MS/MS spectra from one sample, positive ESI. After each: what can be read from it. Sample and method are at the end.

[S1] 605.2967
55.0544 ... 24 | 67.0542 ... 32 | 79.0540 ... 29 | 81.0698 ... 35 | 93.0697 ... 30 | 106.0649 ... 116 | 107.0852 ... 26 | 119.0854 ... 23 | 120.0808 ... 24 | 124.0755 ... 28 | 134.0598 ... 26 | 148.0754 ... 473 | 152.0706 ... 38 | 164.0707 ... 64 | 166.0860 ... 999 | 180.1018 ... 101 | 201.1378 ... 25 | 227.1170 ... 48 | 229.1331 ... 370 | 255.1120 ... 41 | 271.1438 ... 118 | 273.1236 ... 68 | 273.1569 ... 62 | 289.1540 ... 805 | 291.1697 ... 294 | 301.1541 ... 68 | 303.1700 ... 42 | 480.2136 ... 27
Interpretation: Tentative composition C33H41N4O7+. Likely class: Tetrapyrroles and derivatives. Eluted at 344 s.
Peaks:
m/z 106.0649 C7H8N+
m/z 148.0754 C9H10NO+
m/z 164.0707 C9H10NO2+
m/z 166.0860 C9H12NO2+
m/z 180.1018 C10H14NO2+
m/z 227.1170 C14H15N2O+
m/z 229.1331 C14H17N2O+
m/z 255.1120 C15H15N2O2+
m/z 271.1438 C16H19N2O2+
m/z 273.1236 C15H17N2O3+
m/z 289.1540 C16H21N2O3+
m/z 291.1697 C16H23N2O3+
m/z 301.1541 C17H21N2O3+
m/z 303.1700 C17H23N2O3+

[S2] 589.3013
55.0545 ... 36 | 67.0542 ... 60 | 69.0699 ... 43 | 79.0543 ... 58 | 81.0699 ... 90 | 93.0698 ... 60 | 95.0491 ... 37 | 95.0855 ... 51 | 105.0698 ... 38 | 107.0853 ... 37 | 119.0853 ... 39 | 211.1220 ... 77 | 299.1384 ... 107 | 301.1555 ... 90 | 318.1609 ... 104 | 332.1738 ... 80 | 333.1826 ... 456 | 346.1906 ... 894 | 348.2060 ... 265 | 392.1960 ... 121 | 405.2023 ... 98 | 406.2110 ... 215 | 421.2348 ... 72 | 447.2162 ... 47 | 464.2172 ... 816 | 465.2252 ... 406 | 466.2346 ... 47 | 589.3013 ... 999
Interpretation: C33H41N4O6+; most likely C33H40N4O6 as [M+H]+. No structure assigned. Eluted at 345 s.
Peaks:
m/z 55.0545 C4H7+
m/z 67.0542 C5H7+
m/z 69.0699 C5H9+
m/z 79.0543 C6H7+
m/z 81.0699 C6H9+
m/z 93.0698 C7H9+
m/z 95.0491 C6H7O+
m/z 95.0855 C7H11+
m/z 105.0698 C8H9+
m/z 107.0853 C8H11+
m/z 119.0853 C9H11+
m/z 211.1220 C14H15N2+
m/z 299.1384 C17H19N2O3+
m/z 333.1826 C21H23N3O+•
m/z 346.1906 C22H24N3O+
m/z 348.2060 C22H26N3O+
m/z 392.1960 C23H26N3O3+
m/z 405.2023 C21H29N2O6+
m/z 406.2110 C24H28N3O3+
m/z 447.2162 C28H31O5+
m/z 464.2172 C26H30N3O5+
m/z 589.3013 precursor
Possible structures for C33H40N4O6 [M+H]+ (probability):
CC=C1C(=CC2=NC(=Cc3[nH]c(CC4NC(=O)C(CC)=C4C)c(C)c3CCC(=O)O)C(CCC(=O)O)=C2C)NC(=O)C1C (in silico) (0.10)
something else (0.90)

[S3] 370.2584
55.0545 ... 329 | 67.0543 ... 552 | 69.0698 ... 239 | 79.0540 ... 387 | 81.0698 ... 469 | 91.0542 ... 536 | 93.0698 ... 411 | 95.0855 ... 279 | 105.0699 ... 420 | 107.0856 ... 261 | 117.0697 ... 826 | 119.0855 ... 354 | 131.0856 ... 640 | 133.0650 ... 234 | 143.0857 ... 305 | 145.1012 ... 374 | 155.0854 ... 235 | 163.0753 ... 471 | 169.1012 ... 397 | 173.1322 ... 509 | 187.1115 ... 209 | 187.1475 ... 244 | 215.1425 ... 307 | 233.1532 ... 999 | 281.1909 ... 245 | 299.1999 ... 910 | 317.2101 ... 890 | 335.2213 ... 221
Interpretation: The ion is C20H36NO5+. Likely class: Fatty Acyls. Eluted at 345 s.
Peaks:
m/z 55.0545 C4H7+
m/z 67.0543 C5H7+
m/z 69.0698 C5H9+
m/z 79.0540 C6H7+
m/z 81.0698 C6H9+
m/z 91.0542 C7H7+
m/z 93.0698 C7H9+
m/z 95.0855 C7H11+
m/z 105.0699 C8H9+
m/z 107.0856 C8H11+
m/z 117.0697 C9H9+
m/z 119.0855 C9H11+
m/z 131.0856 C10H11+
m/z 133.0650 C9H9O+
m/z 143.0857 C11H11+
m/z 145.1012 C11H13+
m/z 155.0854 C12H11+
m/z 163.0753 C10H11O2+
m/z 169.1012 C13H13+
m/z 173.1322 C13H17+
m/z 187.1115 C13H15O+
m/z 187.1475 C14H19+
m/z 299.1999 C20H27O2+ loss of H9NO3
m/z 317.2101 C20H29O3+ loss of 2 H2O + NH3
m/z 335.2213 C20H31O4+ loss of H2O + NH3

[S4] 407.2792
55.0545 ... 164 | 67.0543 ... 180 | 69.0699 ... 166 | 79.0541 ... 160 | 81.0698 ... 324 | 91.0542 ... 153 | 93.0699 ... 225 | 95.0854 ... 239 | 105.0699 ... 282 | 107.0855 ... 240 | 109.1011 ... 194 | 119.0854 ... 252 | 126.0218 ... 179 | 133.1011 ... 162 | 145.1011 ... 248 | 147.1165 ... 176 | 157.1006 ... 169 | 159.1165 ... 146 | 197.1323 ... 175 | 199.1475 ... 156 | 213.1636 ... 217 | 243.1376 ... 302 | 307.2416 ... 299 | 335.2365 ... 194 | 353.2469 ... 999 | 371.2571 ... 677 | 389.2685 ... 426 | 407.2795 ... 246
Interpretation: C24H39O5+; most likely C24H38O5 as [M+H]+. No structure assigned. Likely class: Steroids and steroid derivatives. Eluted at 346 s.
Peaks:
m/z 55.0545 C4H7+
m/z 67.0543 C5H7+
m/z 69.0699 C5H9+
m/z 79.0541 C6H7+
m/z 81.0698 C6H9+
m/z 91.0542 C7H7+
m/z 93.0699 C7H9+
m/z 95.0854 C7H11+
m/z 105.0699 C8H9+
m/z 107.0855 C8H11+
m/z 109.1011 C8H13+
m/z 119.0854 C9H11+
m/z 133.1011 C10H13+
m/z 145.1011 C11H13+
m/z 147.1165 C11H15+
m/z 157.1006 C12H13+
m/z 159.1165 C12H15+
m/z 197.1323 C15H17+
m/z 199.1475 C15H19+
m/z 213.1636 C16H21+
m/z 307.2416 C23H31+
m/z 335.2365 C24H31O+ loss of H8O4
m/z 353.2469 C24H33O2+ loss of 3 H2O
m/z 371.2571 C24H35O3+ loss of 2 H2O
m/z 389.2685 C24H37O4+ loss of H2O
m/z 407.2795 precursor
Possible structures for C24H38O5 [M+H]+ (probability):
CC(CCC(=O)O)C1CCC2C3C(=O)C(O)C4CC(O)CCC4(C)C3CCC12C (0.05)
3alpha,12beta-Dihydroxy-11-oxo-5beta-cholan-24-oic Acid, CC(CCC(=O)O)C1CCC2C3CCC4CC(O)CCC4(C)C3C(=O)C(O)C12C (0.04)
CC(CCC(=O)O)C1CCC2C3C(=O)CC4CC(O)CCC4(C)C3C(O)CC12C (0.03)
CC12CCC(O)CC1C(=O)CC1C2CCC2(C)C(C(CO)CCC(=O)O)CCC12 (in silico) (0.03)
something else (0.85)

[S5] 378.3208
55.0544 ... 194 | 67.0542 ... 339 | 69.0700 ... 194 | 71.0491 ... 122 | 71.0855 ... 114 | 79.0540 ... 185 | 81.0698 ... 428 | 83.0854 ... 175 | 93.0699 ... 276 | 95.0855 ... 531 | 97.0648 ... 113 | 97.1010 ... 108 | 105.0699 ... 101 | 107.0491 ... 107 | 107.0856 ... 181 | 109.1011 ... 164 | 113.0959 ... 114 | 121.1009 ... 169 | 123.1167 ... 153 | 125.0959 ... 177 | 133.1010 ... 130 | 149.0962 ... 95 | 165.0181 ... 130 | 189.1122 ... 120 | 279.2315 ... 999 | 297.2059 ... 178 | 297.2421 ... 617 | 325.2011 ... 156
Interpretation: C20H44NO5+; most likely C20H40O5 as [M+NH4]+. No structure assigned. Eluted at 350 s.
Peaks:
m/z 55.0544 C4H7+
m/z 67.0542 C5H7+
m/z 69.0700 C5H9+
m/z 71.0491 C4H7O+
m/z 71.0855 C5H11+
m/z 79.0540 C6H7+
m/z 81.0698 C6H9+
m/z 83.0854 C6H11+
m/z 93.0699 C7H9+
m/z 95.0855 C7H11+
m/z 97.0648 C6H9O+
m/z 97.1010 C7H13+
m/z 105.0699 C8H9+
m/z 107.0491 C7H7O+
m/z 107.0856 C8H11+
m/z 109.1011 C8H13+
m/z 113.0959 C7H13O+
m/z 121.1009 C9H13+
m/z 123.1167 C9H15+
m/z 125.0959 C8H13O+
m/z 133.1010 C10H13+
m/z 149.0962 C10H13O+
m/z 189.1122 C9H17O4+
m/z 279.2315 C18H31O2+ loss of C2H13NO3
m/z 297.2421 C18H33O3+ loss of C2H11NO2

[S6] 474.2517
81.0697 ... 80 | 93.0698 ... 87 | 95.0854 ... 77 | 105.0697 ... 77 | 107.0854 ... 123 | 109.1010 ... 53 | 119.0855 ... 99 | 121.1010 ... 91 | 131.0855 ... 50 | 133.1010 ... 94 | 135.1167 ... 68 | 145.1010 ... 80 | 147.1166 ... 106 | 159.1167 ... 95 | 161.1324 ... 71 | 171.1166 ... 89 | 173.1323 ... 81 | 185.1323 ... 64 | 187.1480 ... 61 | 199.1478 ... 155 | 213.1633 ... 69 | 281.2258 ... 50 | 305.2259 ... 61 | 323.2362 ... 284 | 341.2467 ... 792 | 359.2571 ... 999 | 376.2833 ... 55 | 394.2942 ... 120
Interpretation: Tentative composition C23H40NO7S+. Much of the strong signal is not assigned to this ion. Eluted at 354 s.

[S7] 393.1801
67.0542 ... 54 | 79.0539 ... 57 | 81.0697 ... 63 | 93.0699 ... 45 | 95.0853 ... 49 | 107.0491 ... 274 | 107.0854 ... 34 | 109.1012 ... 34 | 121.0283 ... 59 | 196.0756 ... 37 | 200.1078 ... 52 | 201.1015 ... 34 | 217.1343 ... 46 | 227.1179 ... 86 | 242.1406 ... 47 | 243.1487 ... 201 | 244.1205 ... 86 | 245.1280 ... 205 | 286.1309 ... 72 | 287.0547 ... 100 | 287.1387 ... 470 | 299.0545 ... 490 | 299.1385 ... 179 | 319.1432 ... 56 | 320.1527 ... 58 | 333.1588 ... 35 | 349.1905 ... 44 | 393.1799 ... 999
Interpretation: Tentative composition C23H25N2O4+. A better scan would help confirm this. Eluted at 360 s.
Peaks:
m/z 67.0542 C5H7+
m/z 79.0539 C6H7+
m/z 81.0697 C6H9+
m/z 93.0699 C7H9+
m/z 95.0853 C7H11+
m/z 107.0491 C7H7O+
m/z 107.0854 C8H11+
m/z 109.1012 C8H13+
m/z 121.0283 C7H5O2+
m/z 196.0756 C13H10NO+
m/z 200.1078 C13H14NO+
m/z 201.1015 C12H13N2O+
m/z 217.1343 C13H17N2O+
m/z 227.1179 C14H15N2O+
m/z 243.1487 C15H19N2O+
m/z 244.1205 C14H16N2O2+•
m/z 245.1280 C14H17N2O2+
m/z 286.1309 C16H18N2O3+•
m/z 287.1387 C16H19N2O3+
m/z 299.1385 C17H19N2O3+ loss of C6H6O
m/z 319.1432 C20H19N2O2+ loss of C3H6O2
m/z 320.1527 C20H20N2O2+•
m/z 333.1588 C21H21N2O2+ loss of C2H4O2
m/z 349.1905 C22H25N2O2+ loss of CO2
m/z 393.1799 precursor

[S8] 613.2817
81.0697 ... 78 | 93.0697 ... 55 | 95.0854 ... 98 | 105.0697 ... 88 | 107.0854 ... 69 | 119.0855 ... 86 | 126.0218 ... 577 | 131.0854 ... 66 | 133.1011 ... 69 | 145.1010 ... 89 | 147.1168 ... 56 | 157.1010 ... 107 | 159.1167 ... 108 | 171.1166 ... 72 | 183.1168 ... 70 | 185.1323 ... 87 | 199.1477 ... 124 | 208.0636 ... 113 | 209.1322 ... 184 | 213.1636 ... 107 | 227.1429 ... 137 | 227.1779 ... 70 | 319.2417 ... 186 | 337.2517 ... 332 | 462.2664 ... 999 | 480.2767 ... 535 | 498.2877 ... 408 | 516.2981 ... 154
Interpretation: The ion is C26H49N2O10S2+. Likely class: Steroids and steroid derivatives. Eluted at 362 s.
Peaks:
m/z 81.0697 C6H9+
m/z 93.0697 C7H9+
m/z 95.0854 C7H11+
m/z 105.0697 C8H9+
m/z 107.0854 C8H11+
m/z 119.0855 C9H11+
m/z 126.0218 C2H8NO3S+
m/z 131.0854 C10H11+
m/z 133.1011 C10H13+
m/z 145.1010 C11H13+
m/z 147.1168 C11H15+
m/z 157.1010 C12H13+
m/z 159.1167 C12H15+
m/z 171.1166 C13H15+
m/z 183.1168 C14H15+
m/z 185.1323 C14H17+
m/z 199.1477 C15H19+
m/z 208.0636 C7H14NO4S+
m/z 213.1636 C16H21+
m/z 227.1429 C16H19O+
m/z 516.2981 C26H46NO7S+ loss of H3NO3S

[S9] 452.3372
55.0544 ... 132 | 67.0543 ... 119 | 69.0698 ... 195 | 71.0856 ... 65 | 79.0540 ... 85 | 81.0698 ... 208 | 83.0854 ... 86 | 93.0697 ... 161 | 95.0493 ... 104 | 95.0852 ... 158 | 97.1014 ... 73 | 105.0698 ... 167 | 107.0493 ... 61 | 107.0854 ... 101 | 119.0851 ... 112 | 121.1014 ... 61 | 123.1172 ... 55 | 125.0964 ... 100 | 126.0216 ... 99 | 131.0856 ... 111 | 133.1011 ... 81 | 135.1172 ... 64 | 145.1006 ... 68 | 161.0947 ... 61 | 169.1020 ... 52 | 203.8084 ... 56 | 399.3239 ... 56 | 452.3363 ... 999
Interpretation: Tentative composition C26H46NO5+. A better scan would help confirm this. Eluted at 362 s.
Peaks:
m/z 55.0544 C4H7+
m/z 67.0543 C5H7+
m/z 69.0698 C5H9+
m/z 71.0856 C5H11+
m/z 79.0540 C6H7+
m/z 81.0698 C6H9+
m/z 83.0854 C6H11+
m/z 93.0697 C7H9+
m/z 95.0493 C6H7O+
m/z 95.0852 C7H11+
m/z 97.1014 C7H13+
m/z 105.0698 C8H9+
m/z 107.0493 C7H7O+
m/z 107.0854 C8H11+
m/z 119.0851 C9H11+
m/z 121.1014 C9H13+
m/z 123.1172 C9H15+
m/z 125.0964 C8H13O+
m/z 131.0856 C10H11+
m/z 133.1011 C10H13+
m/z 135.1172 C10H15+
m/z 145.1006 C11H13+
m/z 169.1020 C13H13+
m/z 452.3363 precursor

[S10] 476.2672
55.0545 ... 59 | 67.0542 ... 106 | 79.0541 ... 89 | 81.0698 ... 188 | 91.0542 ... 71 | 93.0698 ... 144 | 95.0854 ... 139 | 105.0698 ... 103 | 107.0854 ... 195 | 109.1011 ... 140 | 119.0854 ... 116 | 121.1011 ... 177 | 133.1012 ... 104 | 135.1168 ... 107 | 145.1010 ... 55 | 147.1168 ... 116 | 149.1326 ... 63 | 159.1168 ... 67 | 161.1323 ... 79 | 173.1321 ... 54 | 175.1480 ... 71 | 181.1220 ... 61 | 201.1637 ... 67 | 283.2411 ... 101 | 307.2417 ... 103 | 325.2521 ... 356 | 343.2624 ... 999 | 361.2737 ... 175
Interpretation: C23H42NO7S+; most likely C23H38O7S as [M+NH4]+. No structure assigned. Likely class: Steroids and steroid derivatives. Eluted at 363 s.
Peaks:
m/z 55.0545 C4H7+
m/z 67.0542 C5H7+
m/z 79.0541 C6H7+
m/z 81.0698 C6H9+
m/z 91.0542 C7H7+
m/z 93.0698 C7H9+
m/z 95.0854 C7H11+
m/z 105.0698 C8H9+
m/z 107.0854 C8H11+
m/z 109.1011 C8H13+
m/z 119.0854 C9H11+
m/z 121.1011 C9H13+
m/z 133.1012 C10H13+
m/z 135.1168 C10H15+
m/z 145.1010 C11H13+
m/z 147.1168 C11H15+
m/z 149.1326 C11H17+
m/z 159.1168 C12H15+
m/z 161.1323 C12H17+
m/z 173.1321 C13H17+
m/z 175.1480 C13H19+
m/z 181.1220 C11H17O2+
m/z 201.1637 C15H21+
m/z 283.2411 C21H31+
Possible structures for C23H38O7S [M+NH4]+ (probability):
CC(CC(=O)O)C1CCC2C3C(O)CC4CC(OS(=O)(=O)O)CCC4(C)C3CCC12C (in silico) (0.07)
CC(CC(=O)O)C1CCC2C3C(OS(=O)(=O)O)CC4CC(O)CCC4(C)C3CCC12C (in silico) (0.06)
Deoxycholic acid 3-sulfate, CC(CCC(=O)O)C1CCC2C3CCC4CC(OS(=O)(=O)O)CCC4(C)C3CC(O)C12 (0.03)
something else (0.84)

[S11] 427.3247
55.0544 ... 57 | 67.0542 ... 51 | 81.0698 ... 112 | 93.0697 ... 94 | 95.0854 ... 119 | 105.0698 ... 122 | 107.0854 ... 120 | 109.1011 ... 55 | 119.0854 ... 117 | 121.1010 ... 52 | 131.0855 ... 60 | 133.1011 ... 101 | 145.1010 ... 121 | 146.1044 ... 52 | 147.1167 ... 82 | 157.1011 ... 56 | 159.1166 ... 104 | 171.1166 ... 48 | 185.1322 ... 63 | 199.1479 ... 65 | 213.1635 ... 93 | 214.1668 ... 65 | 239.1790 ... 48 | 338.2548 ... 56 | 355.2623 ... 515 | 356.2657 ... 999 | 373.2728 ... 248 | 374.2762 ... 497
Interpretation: The ion is C24H44NO5+. Likely class: Steroids and steroid derivatives. The selected precursor is its M+1 isotope peak. Eluted at 364 s.

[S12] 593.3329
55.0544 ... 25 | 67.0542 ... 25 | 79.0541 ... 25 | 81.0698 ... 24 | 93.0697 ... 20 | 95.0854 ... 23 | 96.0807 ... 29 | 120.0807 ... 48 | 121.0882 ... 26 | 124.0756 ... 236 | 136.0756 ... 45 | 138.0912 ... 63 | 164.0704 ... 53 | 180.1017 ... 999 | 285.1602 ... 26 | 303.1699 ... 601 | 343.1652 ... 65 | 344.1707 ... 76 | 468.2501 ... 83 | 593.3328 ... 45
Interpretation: [M+H]+ of C33H44N4O6, probably Urobilinogen, CCC1=C(C)C(Cc2[nH]c(Cc3[nH]c(CC4NC(=O)C(C)=C4CC)c(C)c3CCC(=O)O)c(CCC(=O)O)c2C)NC1=O. Likely class: Tetrapyrroles and derivatives. Eluted at 365 s.
Peaks:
m/z 120.0807 C8H10N+
m/z 124.0756 C7H10NO+
m/z 136.0756 C8H10NO+
m/z 138.0912 C8H12NO+
m/z 164.0704 C9H10NO2+
m/z 180.1017 C10H14NO2+
m/z 303.1699 C17H23N2O3+
m/z 343.1652 C19H23N2O4+
m/z 593.3328 precursor
Possible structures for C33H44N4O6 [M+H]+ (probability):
Urobilinogen, CCC1=C(C)C(Cc2[nH]c(Cc3[nH]c(CC4NC(=O)C(C)=C4CC)c(C)c3CCC(=O)O)c(CCC(=O)O)c2C)NC1=O (0.70)
CCC1=C(C)C(Cc2[nH]c(Cc3[nH]c(CC4NC(=O)C(CC)=C4C)c(C)c3CCC(=O)O)c(CCC(=O)O)c2C)NC1=O (0.06)
something else (0.24)

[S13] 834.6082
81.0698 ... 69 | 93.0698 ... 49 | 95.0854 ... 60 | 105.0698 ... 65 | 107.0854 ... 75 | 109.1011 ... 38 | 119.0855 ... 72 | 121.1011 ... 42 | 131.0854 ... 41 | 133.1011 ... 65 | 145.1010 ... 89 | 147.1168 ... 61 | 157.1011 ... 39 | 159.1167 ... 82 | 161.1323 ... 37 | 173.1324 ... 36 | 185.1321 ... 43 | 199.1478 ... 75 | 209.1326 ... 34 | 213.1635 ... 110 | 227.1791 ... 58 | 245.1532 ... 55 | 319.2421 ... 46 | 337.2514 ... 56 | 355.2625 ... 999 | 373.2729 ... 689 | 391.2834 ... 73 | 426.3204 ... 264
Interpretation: [2M+NH4]+ of C24H40O5; best candidate, uncertain: cholic acid, CC(CCC(=O)O)C1CCC2C3C(O)CC4CC(O)CCC4(C)C3CC(O)C12C. Likely class: Steroids and steroid derivatives. Another ion of the same compound would help confirm this. Eluted at 366 s.
Peaks:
m/z 81.0698 C6H9+
m/z 93.0698 C7H9+
m/z 95.0854 C7H11+
m/z 105.0698 C8H9+
m/z 107.0854 C8H11+
m/z 119.0855 C9H11+
m/z 121.1011 C9H13+
m/z 131.0854 C10H11+
m/z 133.1011 C10H13+
m/z 145.1010 C11H13+
m/z 147.1168 C11H15+
m/z 159.1167 C12H15+
m/z 185.1321 C14H17+
m/z 199.1478 C15H19+
m/z 213.1635 C16H21+
m/z 227.1791 C17H23+
m/z 245.1532 C16H21O2+
m/z 319.2421 C24H31+
m/z 337.2514 C24H33O+
m/z 355.2625 C24H35O2+
m/z 373.2729 C24H37O3+
m/z 391.2834 C24H39O4+
m/z 426.3204 C24H44NO5+

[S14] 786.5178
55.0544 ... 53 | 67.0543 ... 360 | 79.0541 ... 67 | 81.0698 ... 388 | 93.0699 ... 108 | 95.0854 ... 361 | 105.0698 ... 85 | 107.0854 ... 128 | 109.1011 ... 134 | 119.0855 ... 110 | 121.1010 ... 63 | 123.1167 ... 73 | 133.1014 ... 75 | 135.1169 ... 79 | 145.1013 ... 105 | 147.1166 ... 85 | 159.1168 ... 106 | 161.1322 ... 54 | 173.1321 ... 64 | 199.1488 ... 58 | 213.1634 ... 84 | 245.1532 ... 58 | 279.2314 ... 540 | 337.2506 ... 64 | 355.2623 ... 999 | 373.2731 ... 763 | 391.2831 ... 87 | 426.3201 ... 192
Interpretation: Small ions: 173.1321 C13H17+, 161.1322 C12H17+, 159.1168 C12H15+, 147.1166 C11H15+, 145.1013 C11H13+, 135.1169 C10H15+, 133.1014 C10H13+, 123.1167 C9H15+, 121.1010 C9H13+, 119.0855 C9H11+, 109.1011 C8H13+, 107.0854 C8H11+, 105.0698 C8H9+, 95.0854 C7H11+, 93.0699 C7H9+, 81.0698 C6H9+, 79.0541 C6H7+, 67.0543 C5H7+, 55.0544 C4H7+. Eluted at 367 s.

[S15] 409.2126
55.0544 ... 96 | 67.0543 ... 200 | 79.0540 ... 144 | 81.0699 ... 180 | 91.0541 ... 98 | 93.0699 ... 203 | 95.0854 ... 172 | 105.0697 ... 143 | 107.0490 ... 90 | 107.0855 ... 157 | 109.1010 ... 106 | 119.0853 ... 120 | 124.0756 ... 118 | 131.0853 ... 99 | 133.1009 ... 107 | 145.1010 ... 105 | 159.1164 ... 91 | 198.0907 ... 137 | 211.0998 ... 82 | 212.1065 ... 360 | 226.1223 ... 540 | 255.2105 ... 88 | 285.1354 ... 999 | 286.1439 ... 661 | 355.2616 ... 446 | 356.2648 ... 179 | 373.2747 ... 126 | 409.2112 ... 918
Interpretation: Tentative composition C24H29N2O4+. A better scan would help confirm this. Eluted at 368 s.
Peaks:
m/z 55.0544 C4H7+
m/z 67.0543 C5H7+
m/z 79.0540 C6H7+
m/z 81.0699 C6H9+
m/z 91.0541 C7H7+
m/z 93.0699 C7H9+
m/z 95.0854 C7H11+
m/z 105.0697 C8H9+
m/z 107.0490 C7H7O+
m/z 107.0855 C8H11+
m/z 109.1010 C8H13+
m/z 119.0853 C9H11+
m/z 124.0756 C7H10NO+
m/z 131.0853 C10H11+
m/z 133.1009 C10H13+
m/z 145.1010 C11H13+
m/z 159.1164 C12H15+
m/z 198.0907 C13H12NO+
m/z 212.1065 C14H14NO+
m/z 226.1223 C15H16NO+
m/z 285.1354 C17H19NO3+•
m/z 286.1439 C17H20NO3+
m/z 409.2112 precursor

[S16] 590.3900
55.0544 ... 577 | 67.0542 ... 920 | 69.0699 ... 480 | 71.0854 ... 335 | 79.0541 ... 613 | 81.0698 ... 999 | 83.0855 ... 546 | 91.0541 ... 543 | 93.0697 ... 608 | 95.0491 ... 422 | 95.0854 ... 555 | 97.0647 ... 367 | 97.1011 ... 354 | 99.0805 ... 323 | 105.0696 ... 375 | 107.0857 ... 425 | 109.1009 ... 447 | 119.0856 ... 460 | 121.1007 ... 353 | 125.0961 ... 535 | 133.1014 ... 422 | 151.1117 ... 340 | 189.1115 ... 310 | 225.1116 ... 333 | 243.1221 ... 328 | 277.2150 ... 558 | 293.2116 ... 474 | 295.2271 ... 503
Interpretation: Formula candidates: C30H56NO10+ 0.78. Assuming C30H56NO10+: fragment formulas: 295.2271 C18H31O3+, 293.2116 C18H29O3+, 277.2150 C18H29O2+, 243.1221 C12H19O5+, 225.1116 C12H17O4+, 189.1115 C9H17O4+, 151.1117 C10H15O+, 133.1014 C10H13+, 125.0961 C8H13O+, 121.1007 C9H13+, 119.0856 C9H11+, 109.1009 C8H13+, 107.0857 C8H11+, 105.0696 C8H9+, 99.0805 C6H11O+, 97.1011 C7H13+, 97.0647 C6H9O+, 95.0854 C7H11+, 95.0491 C6H7O+, 93.0697 C7H9+, 91.0541 C7H7+, 83.0855 C6H11+, 81.0698 C6H9+, 79.0541 C6H7+, 71.0854 C5H11+, 69.0699 C5H9+, 67.0542 C5H7+, 55.0544 C4H7+. Eluted at 369 s.

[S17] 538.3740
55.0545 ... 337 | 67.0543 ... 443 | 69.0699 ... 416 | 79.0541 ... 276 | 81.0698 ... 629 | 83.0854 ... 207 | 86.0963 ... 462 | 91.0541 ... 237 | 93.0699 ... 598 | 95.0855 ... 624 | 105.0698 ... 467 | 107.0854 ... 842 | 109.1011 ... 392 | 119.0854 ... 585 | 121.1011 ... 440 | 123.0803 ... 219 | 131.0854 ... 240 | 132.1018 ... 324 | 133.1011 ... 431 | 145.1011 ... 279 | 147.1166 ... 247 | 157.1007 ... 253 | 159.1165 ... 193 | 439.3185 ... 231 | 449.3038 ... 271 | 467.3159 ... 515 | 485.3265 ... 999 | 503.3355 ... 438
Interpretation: The ion is C30H52NO7+. A better scan would help confirm this. Eluted at 373 s.
Peaks:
m/z 55.0545 C4H7+
m/z 67.0543 C5H7+
m/z 69.0699 C5H9+
m/z 79.0541 C6H7+
m/z 81.0698 C6H9+
m/z 83.0854 C6H11+
m/z 91.0541 C7H7+
m/z 93.0699 C7H9+
m/z 95.0855 C7H11+
m/z 105.0698 C8H9+
m/z 107.0854 C8H11+
m/z 109.1011 C8H13+
m/z 119.0854 C9H11+
m/z 121.1011 C9H13+
m/z 123.0803 C8H11O+
m/z 131.0854 C10H11+
m/z 133.1011 C10H13+
m/z 145.1011 C11H13+
m/z 147.1166 C11H15+
m/z 157.1007 C12H13+
m/z 159.1165 C12H15+
m/z 449.3038 C30H41O3+ loss of H11NO4
m/z 467.3159 C30H43O4+ loss of H9NO3
m/z 485.3265 C30H45O5+ loss of 2 H2O + NH3
m/z 503.3355 C30H47O6+ loss of H2O + NH3

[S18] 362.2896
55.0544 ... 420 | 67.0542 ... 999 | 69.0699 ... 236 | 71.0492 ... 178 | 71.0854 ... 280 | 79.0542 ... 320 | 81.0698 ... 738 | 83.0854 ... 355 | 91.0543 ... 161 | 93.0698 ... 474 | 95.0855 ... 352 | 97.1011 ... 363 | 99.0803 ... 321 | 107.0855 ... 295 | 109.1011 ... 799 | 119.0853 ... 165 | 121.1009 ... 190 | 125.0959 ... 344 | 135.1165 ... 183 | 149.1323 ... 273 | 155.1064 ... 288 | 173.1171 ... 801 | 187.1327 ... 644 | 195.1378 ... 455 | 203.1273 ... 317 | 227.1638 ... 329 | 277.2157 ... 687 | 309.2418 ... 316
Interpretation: C19H40NO5+; most likely C19H36O5 as [M+NH4]+. No structure assigned. Likely class: Fatty Acyls. Eluted at 375 s.
Peaks:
m/z 55.0544 C4H7+
m/z 67.0542 C5H7+
m/z 69.0699 C5H9+
m/z 71.0492 C4H7O+
m/z 71.0854 C5H11+
m/z 79.0542 C6H7+
m/z 81.0698 C6H9+
m/z 83.0854 C6H11+
m/z 91.0543 C7H7+
m/z 93.0698 C7H9+
m/z 95.0855 C7H11+
m/z 97.1011 C7H13+
m/z 99.0803 C6H11O+
m/z 107.0855 C8H11+
m/z 109.1011 C8H13+
m/z 119.0853 C9H11+
m/z 121.1009 C9H13+
m/z 125.0959 C8H13O+
m/z 135.1165 C10H15+
m/z 149.1323 C11H17+
m/z 155.1064 C9H15O2+
m/z 173.1171 C9H17O3+
m/z 187.1327 C10H19O3+
m/z 195.1378 C12H19O2+
m/z 203.1273 C10H19O4+
m/z 277.2157 C18H29O2+ loss of CH11NO3
m/z 309.2418 C19H33O3+ loss of 2 H2O + NH3

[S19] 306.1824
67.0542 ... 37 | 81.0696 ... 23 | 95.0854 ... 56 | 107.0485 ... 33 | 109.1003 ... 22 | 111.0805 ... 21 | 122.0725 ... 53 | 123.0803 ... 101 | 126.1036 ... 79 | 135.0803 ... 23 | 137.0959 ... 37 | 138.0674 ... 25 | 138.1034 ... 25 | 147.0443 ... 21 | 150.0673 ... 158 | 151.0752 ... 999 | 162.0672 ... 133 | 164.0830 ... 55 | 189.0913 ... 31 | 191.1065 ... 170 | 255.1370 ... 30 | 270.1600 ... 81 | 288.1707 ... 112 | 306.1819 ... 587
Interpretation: Precursor loses H2O to 288.1707. Small ions: 123.0803 C8H11O+, 95.0854 C7H11+. Eluted at 376 s.

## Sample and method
Organism: Mus musculus
Mass spectrometer: Q Exactive
Title: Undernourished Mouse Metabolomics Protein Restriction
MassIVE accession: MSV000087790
